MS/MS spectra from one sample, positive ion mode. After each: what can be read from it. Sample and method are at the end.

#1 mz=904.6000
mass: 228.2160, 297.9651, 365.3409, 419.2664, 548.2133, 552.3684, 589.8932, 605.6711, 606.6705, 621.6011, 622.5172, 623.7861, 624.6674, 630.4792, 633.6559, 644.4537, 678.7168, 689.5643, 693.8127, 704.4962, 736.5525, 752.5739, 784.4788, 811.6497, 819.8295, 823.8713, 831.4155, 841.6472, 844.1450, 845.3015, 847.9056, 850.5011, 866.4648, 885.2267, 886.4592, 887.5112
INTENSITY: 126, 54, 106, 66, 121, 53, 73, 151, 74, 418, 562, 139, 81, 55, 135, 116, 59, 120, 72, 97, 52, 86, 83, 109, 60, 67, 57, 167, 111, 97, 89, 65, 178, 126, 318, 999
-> Ion formula probably C47H87NO13P+. Some main peaks are unassigned, so the spectrum may be mixed. Elutes at 34.2 min.

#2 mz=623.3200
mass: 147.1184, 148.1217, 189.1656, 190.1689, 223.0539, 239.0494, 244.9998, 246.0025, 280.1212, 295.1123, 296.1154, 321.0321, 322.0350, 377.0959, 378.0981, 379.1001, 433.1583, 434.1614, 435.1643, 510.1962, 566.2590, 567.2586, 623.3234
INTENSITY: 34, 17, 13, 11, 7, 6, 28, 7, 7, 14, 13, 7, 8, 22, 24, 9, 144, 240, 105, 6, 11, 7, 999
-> Ion formula probably C33H51O7P2+. What was isolated is the M+2 isotope of that ion. Elutes at 32.8 min.

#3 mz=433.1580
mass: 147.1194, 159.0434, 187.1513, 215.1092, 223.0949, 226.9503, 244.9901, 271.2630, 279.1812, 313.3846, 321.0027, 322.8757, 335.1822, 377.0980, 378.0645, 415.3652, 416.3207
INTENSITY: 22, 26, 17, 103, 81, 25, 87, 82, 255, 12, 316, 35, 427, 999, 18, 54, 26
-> Neutral losses: C4H8 to 377.0980, H3PO4 to 335.1822. Formula: undetermined. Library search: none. Elutes at 32.7 min.

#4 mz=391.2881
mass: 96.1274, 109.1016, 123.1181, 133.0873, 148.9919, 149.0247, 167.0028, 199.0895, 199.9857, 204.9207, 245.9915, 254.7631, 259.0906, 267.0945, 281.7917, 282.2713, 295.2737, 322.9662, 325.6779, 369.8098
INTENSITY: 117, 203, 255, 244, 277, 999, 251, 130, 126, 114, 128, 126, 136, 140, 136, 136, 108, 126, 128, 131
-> Ion formula probably C24H39O4+. Elutes at 32.6 min.

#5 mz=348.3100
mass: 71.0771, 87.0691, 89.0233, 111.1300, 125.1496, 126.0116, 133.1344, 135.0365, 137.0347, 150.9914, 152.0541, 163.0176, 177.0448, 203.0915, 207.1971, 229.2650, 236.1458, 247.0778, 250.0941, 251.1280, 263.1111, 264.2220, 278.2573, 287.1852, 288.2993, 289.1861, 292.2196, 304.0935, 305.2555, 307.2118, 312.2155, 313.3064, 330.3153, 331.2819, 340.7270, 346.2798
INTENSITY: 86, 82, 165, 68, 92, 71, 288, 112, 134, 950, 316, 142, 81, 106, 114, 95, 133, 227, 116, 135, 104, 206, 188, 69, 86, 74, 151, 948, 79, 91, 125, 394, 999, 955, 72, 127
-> Neutral losses: NH3 to 331.2819. Low-mass fragments fit 133.1344 C6H17N2O+, 89.0233 C3H5O3+. Formula: undetermined. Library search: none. Elutes at 32.1 min.

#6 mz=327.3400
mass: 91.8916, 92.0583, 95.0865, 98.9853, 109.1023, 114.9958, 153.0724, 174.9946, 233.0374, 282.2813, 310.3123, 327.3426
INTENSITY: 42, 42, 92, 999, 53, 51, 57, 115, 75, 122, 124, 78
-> Ion formula probably C20H43N2O+. This scan alone may not settle the call. Elutes at 33.3 min.

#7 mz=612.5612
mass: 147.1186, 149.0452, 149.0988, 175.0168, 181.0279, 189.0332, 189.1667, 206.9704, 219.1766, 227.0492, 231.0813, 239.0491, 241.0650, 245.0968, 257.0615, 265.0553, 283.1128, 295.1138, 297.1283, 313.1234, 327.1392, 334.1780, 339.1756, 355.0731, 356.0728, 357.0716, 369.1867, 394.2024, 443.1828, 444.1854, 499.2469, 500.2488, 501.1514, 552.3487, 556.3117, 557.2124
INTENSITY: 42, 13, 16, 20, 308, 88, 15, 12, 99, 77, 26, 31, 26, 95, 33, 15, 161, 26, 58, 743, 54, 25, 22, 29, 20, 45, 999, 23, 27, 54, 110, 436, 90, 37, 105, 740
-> Ion formula probably C37H74NO5+. This scan alone may not settle the call. Some main peaks are unassigned, so the spectrum may be mixed. Elutes at 32.0 min.

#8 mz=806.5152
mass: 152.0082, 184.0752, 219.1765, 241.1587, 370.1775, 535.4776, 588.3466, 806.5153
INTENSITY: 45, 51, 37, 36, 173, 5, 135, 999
assignment: C3H3N3NaO3+, -, -, -, -, -, -, C48H69N3NaO6+ precursor
-> [M+Na]+ of C48H69N3O6; a weak lead is CC(C)Cc1cc(Cn2c(=O)n(Cc3cc(CC(C)C)c(O)c(C(C)(C)C)c3)c(=O)n(Cc3cc(CC(C)C)c(O)c(C(C)(C)C)c3)c2=O)cc(C(C)(C)C)c1O or something close to it. Likely class: Benzene and substituted derivatives. Elutes at 33.6 min.
Chance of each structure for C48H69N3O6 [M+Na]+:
- 0.30 Irganox 3114, CC(C)(C)c1cc(Cn2c(=O)n(Cc3cc(C(C)(C)C)c(O)c(C(C)(C)C)c3)c(=O)n(Cc3cc(C(C)(C)C)c(O)c(C(C)(C)C)c3)c2=O)cc(C(C)(C)C)c1O
- 0.03 CC(C)Cc1cc(Cn2c(=O)n(Cc3cc(CC(C)C)c(O)c(C(C)(C)C)c3)c(=O)n(Cc3cc(CC(C)C)c(O)c(C(C)(C)C)c3)c2=O)cc(C(C)(C)C)c1O
- 0.67 other

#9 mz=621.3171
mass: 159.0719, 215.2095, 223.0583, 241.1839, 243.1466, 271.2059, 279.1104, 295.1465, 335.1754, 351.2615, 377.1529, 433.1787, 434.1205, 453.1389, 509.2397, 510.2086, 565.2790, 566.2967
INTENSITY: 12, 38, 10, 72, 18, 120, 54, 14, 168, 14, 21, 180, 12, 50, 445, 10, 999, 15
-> Composition C33H51O7P2+; not identified further. This scan alone may not settle the call. Elutes at 34.0 min.

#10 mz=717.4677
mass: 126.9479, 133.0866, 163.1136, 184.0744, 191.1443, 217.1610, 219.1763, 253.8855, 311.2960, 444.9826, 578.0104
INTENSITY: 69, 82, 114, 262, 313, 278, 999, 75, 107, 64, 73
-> Ranked ion formulas (unconfirmed): C34H69O15+ (77% of fragment height). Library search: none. Elutes at 32.2 min.

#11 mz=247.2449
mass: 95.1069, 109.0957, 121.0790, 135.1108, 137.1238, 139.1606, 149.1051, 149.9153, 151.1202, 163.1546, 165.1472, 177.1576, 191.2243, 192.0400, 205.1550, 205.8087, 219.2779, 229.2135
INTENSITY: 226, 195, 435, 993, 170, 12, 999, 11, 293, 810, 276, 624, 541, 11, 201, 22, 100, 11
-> Composition C18H31+; not identified further. This scan alone may not settle the call. Some main peaks are unassigned, so the spectrum may be mixed. Elutes at 34.0 min.

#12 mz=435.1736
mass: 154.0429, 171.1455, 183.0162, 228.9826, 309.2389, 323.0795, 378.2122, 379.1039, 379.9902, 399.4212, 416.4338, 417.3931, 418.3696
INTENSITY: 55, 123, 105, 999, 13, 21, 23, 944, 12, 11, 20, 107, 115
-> Ion formula probably C19H33O7P2+. This scan alone may not settle the call. Elutes at 33.7 min.

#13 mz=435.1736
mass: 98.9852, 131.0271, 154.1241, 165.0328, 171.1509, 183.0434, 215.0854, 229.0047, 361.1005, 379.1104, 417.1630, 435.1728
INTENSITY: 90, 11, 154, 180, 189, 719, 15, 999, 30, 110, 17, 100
assignment: H4O4P+, -, -, C5H10O4P+, -, -, -, C5H11O6P2+, -, C15H25O7P2+ (loss of C4H8), -, C19H33O7P2+ precursor
-> C19H33O7P2+; most likely C19H32O7P2 as [M+H]+. No structure assigned. Elutes at 33.7 min.
Chance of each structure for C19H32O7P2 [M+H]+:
- 0.18 CC(C)(C)c1ccc(OP2OCC(CO)(COP(O)O)CO2)c(C(C)(C)C)c1 (in silico)
- 0.82 other

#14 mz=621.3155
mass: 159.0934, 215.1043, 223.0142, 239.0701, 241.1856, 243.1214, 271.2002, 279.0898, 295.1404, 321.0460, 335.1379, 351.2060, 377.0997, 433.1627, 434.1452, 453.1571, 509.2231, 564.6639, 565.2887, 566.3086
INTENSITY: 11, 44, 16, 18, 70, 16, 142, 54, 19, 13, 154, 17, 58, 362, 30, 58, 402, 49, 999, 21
assignment: -, -, -, -, -, -, -, -, -, -, -, -, -, C19H31O7P2+, -, -, C26H39O6P2+, -, C30H47O6P2+ (loss of C3H4O), -
-> C33H51O7P2+; most likely C33H50O7P2 as [M+H]+. No structure assigned. Likely class: Benzene and substituted derivatives. This scan alone may not settle the call. Elutes at 31.9 min.
Chance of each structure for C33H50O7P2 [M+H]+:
- 0.29 CC(C)(C)c1ccc(OP2OCC3(CO2)COP(=O)(Oc2ccc(C(C)(C)C)cc2C(C)(C)C)OC3)c(C(C)(C)C)c1
- 0.03 CC(C)(C)c1ccc(OP2(=O)OCC3(CO2)COP(=O)(c2ccc(C(C)(C)C)cc2C(C)(C)C)OC3)c(C(C)(C)C)c1 (in silico)
- 0.68 other

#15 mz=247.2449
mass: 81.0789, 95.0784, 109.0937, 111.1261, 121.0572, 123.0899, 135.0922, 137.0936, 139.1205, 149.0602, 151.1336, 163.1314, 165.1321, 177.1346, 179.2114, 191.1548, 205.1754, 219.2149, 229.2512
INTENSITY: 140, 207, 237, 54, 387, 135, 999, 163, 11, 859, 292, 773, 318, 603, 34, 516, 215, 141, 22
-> Composition C18H31+; not identified further. This scan alone may not settle the call. Some main peaks are unassigned, so the spectrum may be mixed. Elutes at 34.0 min.

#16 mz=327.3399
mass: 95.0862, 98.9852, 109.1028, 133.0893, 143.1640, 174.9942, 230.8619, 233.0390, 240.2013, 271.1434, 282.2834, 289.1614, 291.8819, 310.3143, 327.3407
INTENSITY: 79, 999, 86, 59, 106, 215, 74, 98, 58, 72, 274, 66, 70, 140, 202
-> Ion formula probably C20H43N2O+. This scan alone may not settle the call. Elutes at 32.1 min.

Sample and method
Organism: Mus musculus
Instrument: LTQ Orbitrap Velos
Preparation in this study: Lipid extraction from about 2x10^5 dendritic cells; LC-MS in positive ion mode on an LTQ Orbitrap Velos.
Sample: time: 0 h; treatment: untreated; method: lipidomics, positive mode, LTQ Orbitrap Velos; material: dendritic cells
Dataset: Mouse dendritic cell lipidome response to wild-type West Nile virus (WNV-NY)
